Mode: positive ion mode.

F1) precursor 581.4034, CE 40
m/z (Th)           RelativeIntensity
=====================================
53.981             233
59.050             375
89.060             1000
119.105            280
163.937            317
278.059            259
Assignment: Tentative composition C33H57O8+. RT 683 s.
Candidates for C33H60O10 [M+H-2H2O]+, with the chance of each: Nonoxynol-9, CCCCCCCCCc1ccc(OCCOCCOCCOCCOCCOCCOCCOCCOCCO)cc1, p=0.30; other, p=0.70
Peak formulas, by exact mass: 59.050: C3H7O+

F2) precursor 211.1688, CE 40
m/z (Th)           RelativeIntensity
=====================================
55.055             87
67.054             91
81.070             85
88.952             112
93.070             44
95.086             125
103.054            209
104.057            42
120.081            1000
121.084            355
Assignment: No formula scored well. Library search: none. RT 684 s.

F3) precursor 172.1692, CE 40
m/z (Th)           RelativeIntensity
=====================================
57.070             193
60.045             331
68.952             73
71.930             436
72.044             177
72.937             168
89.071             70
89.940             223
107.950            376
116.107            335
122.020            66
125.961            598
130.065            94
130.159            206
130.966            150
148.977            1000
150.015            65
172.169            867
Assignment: Tentative composition C10H22NO+. Some main peaks are unassigned, so the spectrum may be mixed. The spectrum may be mixed. RT 689 s.

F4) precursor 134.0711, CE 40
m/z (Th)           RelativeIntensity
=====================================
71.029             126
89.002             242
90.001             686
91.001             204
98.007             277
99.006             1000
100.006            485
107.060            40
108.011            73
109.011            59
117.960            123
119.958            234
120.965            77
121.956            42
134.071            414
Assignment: Tentative composition C7H8N3+. This spectrum alone may not be enough to confirm it. Some main peaks are unassigned, so the spectrum may be mixed. The spectrum may be mixed. RT 690 s.

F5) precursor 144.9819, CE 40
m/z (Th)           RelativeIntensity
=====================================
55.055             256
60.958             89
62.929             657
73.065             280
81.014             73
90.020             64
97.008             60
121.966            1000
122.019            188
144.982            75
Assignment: Likely inorganic or metal-containing ion. RT 695 s.

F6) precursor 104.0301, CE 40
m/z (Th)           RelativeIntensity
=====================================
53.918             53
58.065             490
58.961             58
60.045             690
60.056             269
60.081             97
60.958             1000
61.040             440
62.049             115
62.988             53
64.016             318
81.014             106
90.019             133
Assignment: No formula scored well. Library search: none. RT 695 s.

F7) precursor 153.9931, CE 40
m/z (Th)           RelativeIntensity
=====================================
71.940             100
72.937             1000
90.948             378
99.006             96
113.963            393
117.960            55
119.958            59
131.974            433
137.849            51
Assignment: Likely inorganic or metal-containing ion. RT 696 s.

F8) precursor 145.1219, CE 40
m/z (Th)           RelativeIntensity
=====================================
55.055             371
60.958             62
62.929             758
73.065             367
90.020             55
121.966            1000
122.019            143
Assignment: The ion is C8H17O2+. Some main peaks are unassigned, so the spectrum may be mixed. RT 697 s.

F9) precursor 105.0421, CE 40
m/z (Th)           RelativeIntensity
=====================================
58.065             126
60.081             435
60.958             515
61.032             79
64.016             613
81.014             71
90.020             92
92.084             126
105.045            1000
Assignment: No formula scored well. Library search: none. RT 699 s.

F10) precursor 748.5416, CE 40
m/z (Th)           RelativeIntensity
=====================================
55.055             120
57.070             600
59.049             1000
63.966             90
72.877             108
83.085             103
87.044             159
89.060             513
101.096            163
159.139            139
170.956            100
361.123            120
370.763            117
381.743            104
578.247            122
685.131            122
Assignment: Ranked ion formulas (unconfirmed): C47H75NO4P+ 0.25. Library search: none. RT 700 s.

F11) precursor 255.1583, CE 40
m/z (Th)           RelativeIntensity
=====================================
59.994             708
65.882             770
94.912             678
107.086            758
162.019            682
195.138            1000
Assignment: Tentative composition C14H23O4+. This scan alone may not settle the call. Some main peaks are unassigned, so the spectrum may be mixed. RT 700 s.

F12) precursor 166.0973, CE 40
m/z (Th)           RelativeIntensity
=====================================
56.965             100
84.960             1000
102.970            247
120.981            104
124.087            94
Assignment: Tentative composition C8H12N3O+. This spectrum alone may not be enough to confirm it. Some main peaks are unassigned, so the spectrum may be mixed. RT 702 s.

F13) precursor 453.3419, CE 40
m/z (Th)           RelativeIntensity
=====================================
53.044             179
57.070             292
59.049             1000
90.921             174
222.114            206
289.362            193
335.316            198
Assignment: Ranked ion formulas (unconfirmed): C23H49O8+ 0.34. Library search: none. RT 703 s.

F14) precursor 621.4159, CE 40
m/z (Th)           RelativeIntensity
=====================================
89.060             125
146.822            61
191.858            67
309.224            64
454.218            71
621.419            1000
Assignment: Tentative composition C30H62NaO11+. This ion alone may not settle the call. RT 712 s.

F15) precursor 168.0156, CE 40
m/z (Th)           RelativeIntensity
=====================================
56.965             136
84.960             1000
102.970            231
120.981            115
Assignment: Likely inorganic or metal-containing ion. RT 713 s.

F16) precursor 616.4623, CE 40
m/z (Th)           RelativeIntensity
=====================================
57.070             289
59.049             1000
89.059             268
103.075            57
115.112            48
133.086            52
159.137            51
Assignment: [M+NH4]+ of C30H62O11; a weak lead is CCCCCCCCCCOCCOCCOCCOCCOCCOCCOCCOCCOCCOCCO or something close to it. RT 716 s.
Peak formulas, by exact mass: 57.070: C4H9+; 59.049: C3H7O+; 89.059: C4H9O2+; 103.075: C5H11O2+; 115.112: C7H15O+; 133.086: C6H13O3+; 159.137: C9H19O2+

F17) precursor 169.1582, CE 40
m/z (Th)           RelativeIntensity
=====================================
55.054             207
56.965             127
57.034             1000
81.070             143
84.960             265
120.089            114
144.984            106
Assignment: The ion is C11H21O+. RT 719 s.
Candidates, with the chance of each: Pentyl hexanoate, CCCCCOC(=O)CCCCC as [M+H-H2O]+, p=0.28; 2-butylideneheptanal, CCCC=C(C=O)CCCCC as [M+H]+, p=0.04; other, p=0.68
Peak formulas, by exact mass: 55.054: C4H7+; 57.034: C3H5O+; 81.070: C6H9+

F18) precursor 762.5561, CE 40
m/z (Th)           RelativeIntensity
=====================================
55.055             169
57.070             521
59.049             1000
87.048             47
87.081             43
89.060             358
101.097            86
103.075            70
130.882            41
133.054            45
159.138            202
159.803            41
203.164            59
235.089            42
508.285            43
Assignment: Tentative composition C37H80NO14+. This scan alone may not settle the call. RT 721 s.
Peak formulas, by exact mass: 55.055: C4H7+; 57.070: C4H9+; 59.049: C3H7O+; 87.081: C5H11O+; 89.060: C4H9O2+; 101.097: C6H13O+; 103.075: C5H11O2+; 159.138: C9H19O2+; 203.164: C11H23O3+

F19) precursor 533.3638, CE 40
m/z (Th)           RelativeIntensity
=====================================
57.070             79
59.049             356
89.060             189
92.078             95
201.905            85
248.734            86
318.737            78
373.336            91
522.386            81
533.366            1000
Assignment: C26H54NaO9+; most likely C26H54O9 as [M+Na]+. No structure assigned. Class: Organooxygen compounds. This ion alone may not settle the call. RT 723 s.
Peak formulas, by exact mass: 57.070: C4H9+; 59.049: C3H7O+; 89.060: C4H9O2+; 533.366: precursor

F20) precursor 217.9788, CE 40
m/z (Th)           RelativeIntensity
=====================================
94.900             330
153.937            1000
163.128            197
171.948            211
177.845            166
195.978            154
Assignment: Likely inorganic or metal-containing ion. RT 723 s.

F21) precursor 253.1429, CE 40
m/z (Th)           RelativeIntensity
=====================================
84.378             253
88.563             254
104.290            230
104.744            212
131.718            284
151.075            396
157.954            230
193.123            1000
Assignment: The ion is C14H21O4+. Some main peaks are unassigned, so the spectrum may be mixed. RT 724 s.

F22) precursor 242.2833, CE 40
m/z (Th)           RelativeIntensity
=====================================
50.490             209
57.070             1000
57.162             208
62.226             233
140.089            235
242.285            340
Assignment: Tentative composition C16H36N+. Class: Organonitrogen compounds. This scan alone may not settle the call. RT 726 s.
Peak formulas, by exact mass: 57.070: C4H9+; 242.285: precursor

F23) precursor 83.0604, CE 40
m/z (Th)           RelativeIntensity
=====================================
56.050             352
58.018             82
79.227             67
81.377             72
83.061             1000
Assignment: The ion is C4H7N2+. This scan alone may not settle the call. RT 728 s.
Candidates for C4H6N2 [M+H]+, with the chance of each: Fomepizole, Cc1cn[nH]c1, p=0.19; 1-Methylimidazole, Cn1ccnc1, p=0.05; other, p=0.76
Peak formulas, by exact mass: 56.050: C3H6N+; 83.061: precursor

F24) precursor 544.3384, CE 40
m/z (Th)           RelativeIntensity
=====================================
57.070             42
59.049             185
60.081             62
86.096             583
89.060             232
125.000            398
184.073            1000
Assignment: Probably LPC 20:4, C28H50NO7P, as [M+H]+. RT 729 s.
Peak formulas, by exact mass: 57.070: C4H9+; 59.049: C3H7O+; 60.081: C3H10N+; 86.096: C5H12N+; 125.000: C2H6O4P+; 184.073: C5H15NO4P+

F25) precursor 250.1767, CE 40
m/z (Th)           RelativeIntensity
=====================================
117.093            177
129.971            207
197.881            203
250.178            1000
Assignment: Tentative composition C13H25NNaO2+. This ion alone may not settle the call. RT 729 s.

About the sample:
Organism: Canis lupus familiaris
Acquired on: Thermo Q Exactive Orbitrap
Material: serum
Sample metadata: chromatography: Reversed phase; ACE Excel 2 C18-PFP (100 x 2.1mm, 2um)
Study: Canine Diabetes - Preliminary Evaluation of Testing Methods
